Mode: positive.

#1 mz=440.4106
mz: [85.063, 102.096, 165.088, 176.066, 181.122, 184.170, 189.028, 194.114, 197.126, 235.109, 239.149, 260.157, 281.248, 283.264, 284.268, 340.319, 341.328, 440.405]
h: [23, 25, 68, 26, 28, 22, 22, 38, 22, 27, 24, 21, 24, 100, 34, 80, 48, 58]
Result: Unassigned. Retention 464 s.

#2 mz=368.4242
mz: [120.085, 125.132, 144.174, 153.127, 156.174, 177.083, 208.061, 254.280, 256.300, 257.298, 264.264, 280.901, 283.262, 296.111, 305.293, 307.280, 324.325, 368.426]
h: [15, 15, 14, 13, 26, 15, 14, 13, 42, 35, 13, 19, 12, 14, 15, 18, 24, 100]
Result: Likely formula C25H54N ([M]+, ion C25H54N+). Much of the strong signal is not assigned to this ion. Retention 496 s.

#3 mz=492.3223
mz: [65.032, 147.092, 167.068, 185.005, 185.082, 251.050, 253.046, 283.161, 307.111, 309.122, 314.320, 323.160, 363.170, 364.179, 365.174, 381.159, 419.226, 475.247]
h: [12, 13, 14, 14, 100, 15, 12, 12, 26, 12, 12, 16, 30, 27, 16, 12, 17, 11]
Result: Best ion formula, uncertain: C30H42N3O3+. A better scan would help confirm this. (p = 0.69). Retention 496 s.
Fragment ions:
363.170 C22H23N2O3+
309.122 C18H17N2O3+
147.092 C9H11N2+

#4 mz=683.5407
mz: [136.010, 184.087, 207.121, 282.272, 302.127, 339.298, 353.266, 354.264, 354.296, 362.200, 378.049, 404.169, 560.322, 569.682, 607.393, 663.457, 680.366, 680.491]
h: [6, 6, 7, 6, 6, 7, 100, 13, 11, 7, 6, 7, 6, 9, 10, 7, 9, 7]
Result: Best ion formula, uncertain: C38H76NaO8+. A better scan would help confirm this. (p = 0.77). Retention 499 s.
Fragment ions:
207.121 C9H19O5+

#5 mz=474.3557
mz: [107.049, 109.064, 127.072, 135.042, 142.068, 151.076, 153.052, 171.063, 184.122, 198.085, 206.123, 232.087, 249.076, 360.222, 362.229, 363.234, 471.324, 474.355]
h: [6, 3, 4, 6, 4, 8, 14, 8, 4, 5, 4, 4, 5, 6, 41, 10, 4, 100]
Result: Best ion formula, uncertain: C29H48NO4+. A better scan would help confirm this. Retention 586 s.

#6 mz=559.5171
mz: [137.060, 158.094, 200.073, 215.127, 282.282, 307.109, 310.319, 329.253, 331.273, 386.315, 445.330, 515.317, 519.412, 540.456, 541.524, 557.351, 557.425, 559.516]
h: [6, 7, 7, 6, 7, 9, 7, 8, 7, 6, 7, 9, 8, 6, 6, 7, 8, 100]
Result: Composition C34H68N2NaO2+; not identified further. Another ion of the same compound would help confirm this. Retention 627 s.

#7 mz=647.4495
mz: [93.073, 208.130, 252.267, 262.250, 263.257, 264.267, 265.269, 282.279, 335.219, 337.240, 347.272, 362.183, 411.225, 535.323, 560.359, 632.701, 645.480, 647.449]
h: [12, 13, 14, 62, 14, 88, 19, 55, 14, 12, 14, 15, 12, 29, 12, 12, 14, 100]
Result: Best ion formula, uncertain: C36H64NaO8+. This spectrum alone may not be enough to confirm it. Much of the strong signal is not assigned to this ion. Retention 629 s.

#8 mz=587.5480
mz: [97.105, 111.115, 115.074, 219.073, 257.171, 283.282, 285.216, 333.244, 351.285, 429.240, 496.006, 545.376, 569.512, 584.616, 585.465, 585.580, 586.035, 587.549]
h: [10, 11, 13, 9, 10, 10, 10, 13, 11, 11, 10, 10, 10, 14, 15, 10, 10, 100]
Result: Best ion formula, uncertain: C36H72N2NaO2+. Another ion of the same compound would help confirm this. Retention 646 s.

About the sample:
Study organism: Homo sapiens
Acquired on: maXis
Preparation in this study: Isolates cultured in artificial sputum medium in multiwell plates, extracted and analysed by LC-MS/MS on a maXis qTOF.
Medium: artificial sputum medium
Material: culture
Project: CF Strains ASM Media
